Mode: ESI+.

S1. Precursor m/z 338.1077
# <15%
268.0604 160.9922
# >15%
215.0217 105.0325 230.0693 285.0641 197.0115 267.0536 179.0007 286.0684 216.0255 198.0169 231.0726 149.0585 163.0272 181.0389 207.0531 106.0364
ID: Tentative composition C18H18NaO5+. What was isolated is the M+1 isotope of that ion. tR 3.7 min.

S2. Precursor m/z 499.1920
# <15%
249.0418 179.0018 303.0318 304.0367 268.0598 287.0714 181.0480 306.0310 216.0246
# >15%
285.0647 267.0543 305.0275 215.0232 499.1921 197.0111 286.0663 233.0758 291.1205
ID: Tentative composition C25H32NaO9+. Another ion of the same compound would help confirm this. Much of the strong signal is not assigned to this ion. tR 3.7 min.

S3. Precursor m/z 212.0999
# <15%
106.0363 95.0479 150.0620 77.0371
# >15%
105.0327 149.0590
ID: Likely 2-(2-Hydroxyethoxy)ethyl benzoate, O=C(OCCOCCO)c1ccccc1 (C11H14O4, [M+H]+). Class: Benzene and substituted derivatives. What was isolated is the M+1 isotope of that ion. (p = 0.71). tR 3.7 min.

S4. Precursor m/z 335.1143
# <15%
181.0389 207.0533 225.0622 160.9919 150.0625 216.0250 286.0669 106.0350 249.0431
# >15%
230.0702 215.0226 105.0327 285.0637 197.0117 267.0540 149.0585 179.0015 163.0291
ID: Reads as metal adduct ion. (p = 0.66). tR 3.7 min.

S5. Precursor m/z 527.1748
# <15%
182.0523 153.0541 [C8H9O3+] 325.0913 [C15H17O8+] 199.0598 [C9H11O5+]
# >15%
181.0491 [C9H9O4+] 185.0804 [C9H13O4+]
ID: Tentatively COc1cc(C(=O)OCC2OC(Oc3cc(OC)c(OC)c(OC)c3)C(O)C(O)C2O)cc(OC)c1O or a related isomer (C24H30O13, [M+H]+). Class: Tannins. (p = 0.53). tR 3.7 min.
Ranked candidates for C24H30O13 [M+H]+: COc1cc(C(=O)OCC2OC(Oc3cc(OC)c(OC)c(OC)c3)C(O)C(O)C2O)cc(OC)c1O, p=12%; COc1cc(OC)c(OC2OC(COC(=O)c3cc(OC)c(O)c(OC)c3)C(O)C(O)C2O)c(OC)c1 (in silico), p=4%; not listed, p=84%

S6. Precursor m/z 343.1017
# <15%
140.0443 137.0585 [C8H9O2+] 153.0533 [C8H9O3+] 283.0229 149.0567 106.0354 164.0784 107.0489 [C7H7O+] 215.0249 182.0506 131.0445 284.0292 123.0798 [C8H11O+] 167.1056 [C10H15O2+] 95.0834
# >15%
181.0490 [C9H9O4+] 105.0325 [C7H5O+] 163.0741 [C10H11O2+]
ID: Tentatively COc1cc(C(=O)OCC2OC(O)C(O)C(O)C2O)cc(OC)c1O or a related isomer (C15H20O10, [M+H-H2O]+). A better scan would help confirm this. (p = 0.50). tR 3.7 min.
Ranked candidates for C15H20O10 [M+H-H2O]+: COc1cc(C(=O)OCC2OC(O)C(O)C(O)C2O)cc(OC)c1O, p=24%; Benzoic acid + 1O, 2MeO, O-Hex, COc1cc(C(=O)OC2OC(CO)C(O)C(O)C2O)cc(OC)c1O, p=7%; COc1cc(C(=O)OC2C(O)OC(CO)C(O)C2O)cc(OC)c1O, p=4%; COc1cc(C(=O)OC2C(O)C(O)OC(CO)C2O)cc(OC)c1O (in silico), p=3%; not listed, p=62%

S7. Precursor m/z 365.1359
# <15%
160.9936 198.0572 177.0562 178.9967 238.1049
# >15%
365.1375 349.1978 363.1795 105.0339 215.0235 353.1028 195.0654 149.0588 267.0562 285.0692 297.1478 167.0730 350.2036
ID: Tentative composition C20H22NaO5+. A better scan would help confirm this. tR 3.7 min.

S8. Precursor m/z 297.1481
# <15%
216.0264 251.1050 [C17H15O2+] 195.0786 [C14H11O+] 191.0878 [C15H11+] 238.0981 194.0729 297.1492 [C19H21O3+ precursor] 279.1351
# >15%
215.0225 197.0118 237.0892 [C16H13O2+] 223.0742 [C15H11O2+] 211.0742 [C14H11O2+] 219.0818 [C16H11O+] 247.0855 178.9996 105.0328 [C7H5O+] 199.0757 [C13H11O2+]
ID: C19H21O3+; most likely C19H20O3 as [M+H]+. No structure assigned. (p = 0.90). tR 3.8 min.
Ranked candidates: acerogenin E, O=C1CCCCc2ccc(O)c(c2)-c2cc(ccc2O)CC1 as [M+H]+, p=9%; Oc1ccc2cc1-c1cc(ccc1O)CCC(O)CC(O)CC2 as [M+H-H2O]+, p=4%; not listed, p=87%

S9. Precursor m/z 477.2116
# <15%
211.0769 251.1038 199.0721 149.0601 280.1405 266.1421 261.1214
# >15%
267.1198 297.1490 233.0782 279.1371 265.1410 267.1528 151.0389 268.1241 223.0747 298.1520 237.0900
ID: C25H33O9+; most likely C25H32O9 as [M+H]+. No structure assigned. Much of the strong signal is not assigned to this ion. tR 3.8 min.

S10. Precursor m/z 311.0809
# <15%
245.1029 [C12H13N4O2+] 154.0605 [C6H8N3O2+ (*Nc1cc(OC)nc(OC)n1)] 218.0223 149.0588 173.0574 [C6H9N2O4+] 157.0791 155.0688 230.0786
# >15%
156.0763 [C6H10N3O2+ (*Nc1cc(OC)nc(OC)n1)] 156.0107 [C6H6NO2S+ (*S(=O)(=O)c1ccc(N)cc1)] 108.0436 [C6H6NO+] 311.0811 [C12H15N4O4S+ precursor] 92.0486 [C6H6N+ (*c1ccc(N)cc1)]
ID: Likely Sulfadimethoxine, COc1cc(NS(=O)(=O)c2ccc(N)cc2)nc(OC)n1 (C12H14N4O4S, [M+H]+). Class: Benzene and substituted derivatives. (p = 0.79). tR 3.8 min.
Ranked candidates for C12H14N4O4S [M+H]+: Sulfadimethoxine, COc1cc(NS(=O)(=O)c2ccc(N)cc2)nc(OC)n1, p=79%; sulphamoprine, COc1cc(OC)nc(NS(=O)(=O)c2ccc(N)cc2)n1, p=9%; Sulfadoxine, COc1ncnc(NS(=O)(=O)c2ccc(N)cc2)c1OC, p=5%; not listed, p=7%

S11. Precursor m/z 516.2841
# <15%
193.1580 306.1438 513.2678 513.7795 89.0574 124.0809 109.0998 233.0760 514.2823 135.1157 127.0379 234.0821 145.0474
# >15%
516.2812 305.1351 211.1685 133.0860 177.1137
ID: Tentative composition C26H44NO7S+. What was isolated is the M+2 isotope of that ion. (p = 0.51). tR 3.9 min.

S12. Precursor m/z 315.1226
# <15%
107.0480 [C7H7O+] 150.0619
# >15%
149.0587 [C9H9O2+] 105.0327 [C7H5O+]
ID: [M+H]+ of C18H18O5; best candidate, uncertain: Diethylene glycol dibenzoate, O=C(OCCOCCOC(=O)c1ccccc1)c1ccccc1. (p = 0.56). tR 4.0 min.
Ranked candidates for C18H18O5 [M+H]+: Diethylene glycol dibenzoate, O=C(OCCOCCOC(=O)c1ccccc1)c1ccccc1, p=56%; not listed, p=44%

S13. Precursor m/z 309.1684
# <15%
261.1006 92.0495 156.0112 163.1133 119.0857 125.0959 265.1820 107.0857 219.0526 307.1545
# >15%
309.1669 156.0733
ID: Tentative composition C17H25O5+. A better scan would help confirm this. tR 4.0 min.

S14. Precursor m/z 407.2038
# <15%
389.1914 [C20H30NaO6+] 405.2300 233.1157 149.0603 [C9H9O2+] 265.1378 153.0915 [C9H13O2+] 263.0873 [C12H16NaO5+] 293.1467 252.1209
# >15%
407.2026 [C20H32NaO7+ precursor] 251.1242 [C12H20NaO4+] 405.1889
ID: Tentative composition C20H32NaO7+. (p = 0.69). tR 4.1 min.

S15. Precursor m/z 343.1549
# <15%
106.0353 127.1115 [C8H15O+] 140.0437 123.0828 119.0878 215.0267 121.1017 [C9H13+] 165.0911 [C10H13O2+] 151.0715 164.0792 131.0861 [C10H11+] 145.0998 [C11H13+]
# >15%
163.0759 [C10H11O2+] 105.0329 [C7H5O+] 181.0485 [C9H9O4+]
ID: [M+H]+ of C20H22O5; best candidate, uncertain: Di(propylene glycol) dibenzoate, CC(COCC(C)OC(=O)c1ccccc1)OC(=O)c1ccccc1. Class: Benzene and substituted derivatives. (p = 0.58). tR 4.2 min.
Ranked candidates for C20H22O5 [M+H]+: Di(propylene glycol) dibenzoate, CC(COCC(C)OC(=O)c1ccccc1)OC(=O)c1ccccc1, p=58%; 2-(2-benzoyloxypropoxy)propyl benzoate, CC(COC(=O)c1ccccc1)OCC(C)OC(=O)c1ccccc1, p=11%; 3-(3-benzoyloxypropoxy)propyl benzoate, O=C(OCCCOCCCOC(=O)c1ccccc1)c1ccccc1, p=10%; 2-(1-benzoyloxypropan-2-yloxy)propyl benzoate, CC(COC(=O)c1ccccc1)OC(C)COC(=O)c1ccccc1, p=9%; not listed, p=12%

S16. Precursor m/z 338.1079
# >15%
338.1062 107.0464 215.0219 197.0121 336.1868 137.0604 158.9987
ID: Tentative composition C18H18NaO5+. What was isolated is the M+1 isotope of that ion. tR 4.2 min.

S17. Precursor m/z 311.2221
# <15%
123.0798 [C8H11O+] 149.0919 95.0849 [C7H11+] 125.0590 [C7H9O2+] 135.0790 [C9H11O+] 147.1170 [C11H15+] 137.0960 [C9H13O+] 163.1129 [C11H15O+] 97.0638 [C6H9O+] 125.0952 [C8H13O+] 133.0975
# >15%
149.0591 [C9H9O2+] 105.0326 [C7H5O+]
ID: C18H31O4+; most likely C18H30O4 as [M+H]+. No structure assigned. (p = 0.74). tR 4.4 min.

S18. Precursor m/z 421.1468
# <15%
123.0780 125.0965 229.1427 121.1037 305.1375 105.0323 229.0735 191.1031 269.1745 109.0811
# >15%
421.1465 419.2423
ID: Tentative composition C19H26NaO9+. A better scan would help confirm this. tR 4.5 min.

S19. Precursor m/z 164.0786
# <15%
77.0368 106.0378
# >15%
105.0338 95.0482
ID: Composition C10H11O2+; not identified further. What was isolated is the M+1 isotope of that ion. (p = 0.97). tR 4.5 min.

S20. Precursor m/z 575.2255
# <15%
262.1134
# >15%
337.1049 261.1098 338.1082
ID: Tentative composition C31H36NaO9+. (p = 0.60). tR 4.6 min.

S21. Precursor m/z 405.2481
# <15%
83.0844 [C6H11+] 246.1431 81.0687 [C6H9+] 199.1318 [C11H19O3+] 228.1329 403.2121
# >15%
125.0952 [C8H13O+] 189.1131 [C9H17O4+] 227.1274 [C12H19O4+] 245.1388 [C12H21O5+] 217.1441 [C11H21O4+] 97.1002 [C7H13+] 171.1017 [C9H15O3+] 387.2364 [C20H35O7+] 107.0845 [C8H11+] 153.0914 [C9H13O2+] 369.2266 [C20H33O6+] 143.1064 [C8H15O2+]
ID: Tentative composition C20H37O8+. tR 4.7 min.

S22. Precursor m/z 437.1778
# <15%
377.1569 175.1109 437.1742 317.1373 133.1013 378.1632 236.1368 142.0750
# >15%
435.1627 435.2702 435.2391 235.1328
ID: C20H30NaO9+; most likely C20H30O9 as [M+Na]+. No structure assigned. tR 4.8 min.

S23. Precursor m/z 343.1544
# <15%
164.0778 123.0803 [C8H11O+] 263.0823 95.0850 [C7H11+] 245.0695 149.1003 149.0611 [C9H9O2+] 106.0350 141.0906 [C8H13O2+] 125.0962 [C8H13O+] 147.1176 [C11H15+] 151.0809 289.1827 245.1012 291.1969
# >15%
105.0322 [C7H5O+] 163.0752 [C10H11O2+]
ID: [M+H]+ of C20H22O5; best candidate, uncertain: Di(propylene glycol) dibenzoate, CC(COCC(C)OC(=O)c1ccccc1)OC(=O)c1ccccc1. Class: Benzene and substituted derivatives. (p = 0.58). tR 4.8 min.
Ranked candidates for C20H22O5 [M+H]+: Di(propylene glycol) dibenzoate, CC(COCC(C)OC(=O)c1ccccc1)OC(=O)c1ccccc1, p=58%; 2-(2-benzoyloxypropoxy)propyl benzoate, CC(COC(=O)c1ccccc1)OCC(C)OC(=O)c1ccccc1, p=11%; 3-(3-benzoyloxypropoxy)propyl benzoate, O=C(OCCCOCCCOC(=O)c1ccccc1)c1ccccc1, p=10%; 2-(1-benzoyloxypropan-2-yloxy)propyl benzoate, CC(COC(=O)c1ccccc1)OC(C)COC(=O)c1ccccc1, p=9%; not listed, p=12%

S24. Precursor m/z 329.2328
# <15%
293.2097 [C18H29O3+] 157.1231 [C9H17O2+] 211.1319 [C12H19O3+] 193.1225 139.1084 155.1041 109.0986 150.0631 151.1114 [C10H15O+] 173.1157 [C9H17O3+] 93.0698 [C7H9+] 125.0963 [C8H13O+] 137.0966 [C9H13O+]
# >15%
149.0596 [C9H9O2+] 105.0337 [C7H5O+]
ID: A weak lead: FA 18:2;O3, C18H32O5, [M+H]+. (p = 0.56). tR 5.0 min.

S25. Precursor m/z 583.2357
# <15%
581.3267 581.2944 338.1048 387.2102 337.1096 404.1787
# >15%
583.2349 [C26H40NaO13+ precursor] 523.2173 463.1927 201.1286 [C14H17O+] 524.2198 403.1725 [C20H28NaO7+] 143.0835 267.1573 581.3675 464.1953 343.1507 [C18H24NaO5+] 580.3478
ID: Tentative composition C26H40NaO13+. (p = 0.58). tR 5.0 min.

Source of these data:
Organism: Homo sapiens
Acquired on: maXis
Preparation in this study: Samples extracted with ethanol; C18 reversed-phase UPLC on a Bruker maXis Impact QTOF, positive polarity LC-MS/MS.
Material: skin swab
Method: C18 RP-UPLC maXis Impact positive mode
Clinical group: healthy late preterm infant
